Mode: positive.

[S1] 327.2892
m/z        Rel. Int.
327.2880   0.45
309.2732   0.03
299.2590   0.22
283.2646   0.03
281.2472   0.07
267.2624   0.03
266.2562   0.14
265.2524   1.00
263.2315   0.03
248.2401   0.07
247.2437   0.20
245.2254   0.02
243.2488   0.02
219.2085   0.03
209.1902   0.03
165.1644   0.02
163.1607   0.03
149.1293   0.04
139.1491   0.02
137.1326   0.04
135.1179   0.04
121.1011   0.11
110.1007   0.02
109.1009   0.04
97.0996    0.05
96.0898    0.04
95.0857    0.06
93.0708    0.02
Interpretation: Likely formula C20H38O3 ([M+H]+, ion C20H39O3+). Estimated probability 0.91. Eluted at 470 s.
Peaks: 95.0857 C7H11+ | 109.1009 C8H13+ | 121.1011 C9H13+ | 135.1179 C10H15+ (C10H24O3 lost) | 137.1326 C10H17+ (C10H22O3 lost) | 247.2437 C18H31+ (C2H8O3 lost) | 265.2524 C18H33O+ (C2H6O2 lost) | 281.2472 C18H33O2+ (C2H6O lost) | 299.2590 C18H35O3+ (C2H4 lost) | 327.2880 C20H39O3+ (precursor)

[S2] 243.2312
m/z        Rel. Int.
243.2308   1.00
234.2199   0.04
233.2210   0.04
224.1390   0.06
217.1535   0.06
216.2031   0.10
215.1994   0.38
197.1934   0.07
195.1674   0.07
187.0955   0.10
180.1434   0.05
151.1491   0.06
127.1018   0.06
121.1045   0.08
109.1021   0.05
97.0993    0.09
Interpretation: Likely formula C15H30O2 ([M+H]+, ion C15H31O2+). Eluted at 471 s.

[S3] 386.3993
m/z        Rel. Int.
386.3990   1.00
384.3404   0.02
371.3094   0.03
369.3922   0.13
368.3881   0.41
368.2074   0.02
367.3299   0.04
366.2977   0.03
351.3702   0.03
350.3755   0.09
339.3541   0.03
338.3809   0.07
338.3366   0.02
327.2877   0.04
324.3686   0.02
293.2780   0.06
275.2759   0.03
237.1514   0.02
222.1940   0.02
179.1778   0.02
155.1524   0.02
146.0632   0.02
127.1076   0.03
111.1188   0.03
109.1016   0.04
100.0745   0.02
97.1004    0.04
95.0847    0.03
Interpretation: Likely formula C24H51NO2 ([M+H]+, ion C24H52NO2+). Estimated probability 0.79. Eluted at 472 s.
Peaks: 95.0847 C7H11+ | 97.1004 C7H13+ | 100.0745 C5H10NO+ | 109.1016 C8H13+ | 338.3809 C23H48N+ (CH4O2 lost) | 350.3755 C24H48N+ (2 H2O lost) | 368.3881 C24H50NO+ (H2O lost) | 386.3990 C24H52NO2+ (precursor)

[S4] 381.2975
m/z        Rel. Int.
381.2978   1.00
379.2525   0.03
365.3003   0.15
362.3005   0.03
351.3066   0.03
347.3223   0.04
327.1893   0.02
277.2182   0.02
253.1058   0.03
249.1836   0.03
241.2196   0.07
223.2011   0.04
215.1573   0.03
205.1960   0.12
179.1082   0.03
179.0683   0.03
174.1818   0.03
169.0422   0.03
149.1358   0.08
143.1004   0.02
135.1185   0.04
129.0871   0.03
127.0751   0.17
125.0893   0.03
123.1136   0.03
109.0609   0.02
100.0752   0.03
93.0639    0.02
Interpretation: Composition C21H42NaO4+; not identified further. Another ion of the same compound would help confirm this. Eluted at 472 s.

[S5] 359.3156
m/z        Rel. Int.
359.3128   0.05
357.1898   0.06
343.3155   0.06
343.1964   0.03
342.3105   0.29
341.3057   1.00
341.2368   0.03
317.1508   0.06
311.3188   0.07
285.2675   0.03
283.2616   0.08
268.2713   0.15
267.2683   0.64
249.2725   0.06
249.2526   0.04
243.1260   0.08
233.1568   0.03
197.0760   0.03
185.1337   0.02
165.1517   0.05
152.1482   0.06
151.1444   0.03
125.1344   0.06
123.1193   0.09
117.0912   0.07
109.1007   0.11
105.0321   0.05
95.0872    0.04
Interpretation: Tentatively the lipid MG 18:0 (C21H42O4, [M+H]+). A better scan would help confirm this. Estimated probability 0.60. Eluted at 472 s.
Peaks: 109.1007 C8H13+ | 117.0912 C6H13O2+ | 267.2683 C18H35O+ (C3H8O3 lost) | 283.2616 C18H35O2+ (C3H8O2 lost) | 341.3057 C21H41O3+ (H2O lost) | 359.3128 C21H43O4+ (precursor)

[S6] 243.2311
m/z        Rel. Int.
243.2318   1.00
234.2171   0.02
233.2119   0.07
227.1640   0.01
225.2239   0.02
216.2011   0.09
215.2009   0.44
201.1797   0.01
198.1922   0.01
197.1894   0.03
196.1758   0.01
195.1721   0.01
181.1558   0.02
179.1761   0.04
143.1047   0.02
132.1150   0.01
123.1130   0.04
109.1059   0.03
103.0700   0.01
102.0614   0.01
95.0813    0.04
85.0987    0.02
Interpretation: Likely formula C15H30O2 ([M+H]+, ion C15H31O2+). Likely class: Fatty Acyls. A better scan would help confirm this. Estimated probability 0.81. Eluted at 473 s.
Candidates for C15H30O2 [M+H]+, with the chance of each: Methyl tetradecanoate, CCCCCCCCCCCCCC(=O)OC: 19% | Ethyl tridecanoate, CCCCCCCCCCCCC(=O)OCC: 7% | propionyl dodecanoate, CCCCCCCCCCCC(=O)OCCC: 3% | not listed: 71%
Peaks: 197.1894 C13H25O+ (C2H6O lost) | 215.2009 C13H27O2+ (C2H4 lost) | 243.2318 C15H31O2+ (precursor)

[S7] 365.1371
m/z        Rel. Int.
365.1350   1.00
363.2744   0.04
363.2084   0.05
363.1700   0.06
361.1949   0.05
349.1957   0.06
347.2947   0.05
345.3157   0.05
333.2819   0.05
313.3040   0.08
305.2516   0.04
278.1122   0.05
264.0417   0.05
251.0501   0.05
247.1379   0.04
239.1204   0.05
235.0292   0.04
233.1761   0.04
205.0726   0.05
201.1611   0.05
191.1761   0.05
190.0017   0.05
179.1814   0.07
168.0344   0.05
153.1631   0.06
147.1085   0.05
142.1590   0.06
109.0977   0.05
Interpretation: Tentative composition C20H22NaO5+. A better scan would help confirm this. Eluted at 475 s.

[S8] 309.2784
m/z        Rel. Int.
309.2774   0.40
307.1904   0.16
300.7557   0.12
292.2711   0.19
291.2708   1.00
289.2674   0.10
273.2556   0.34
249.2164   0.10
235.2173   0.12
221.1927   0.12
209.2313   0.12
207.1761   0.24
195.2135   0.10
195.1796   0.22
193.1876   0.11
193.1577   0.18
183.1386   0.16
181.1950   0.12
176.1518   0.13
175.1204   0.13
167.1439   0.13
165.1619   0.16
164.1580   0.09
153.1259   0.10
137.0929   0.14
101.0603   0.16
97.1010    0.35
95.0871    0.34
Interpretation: Composition C20H37O2+; not identified further. Eluted at 475 s.

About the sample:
Organism: Homo sapiens
MS platform: maXis
Preparation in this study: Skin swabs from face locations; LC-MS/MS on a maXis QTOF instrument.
Time: day 1, 4 hours after first use
Treatment: Colgate facial cleanser
Material: facial skin swab
Project: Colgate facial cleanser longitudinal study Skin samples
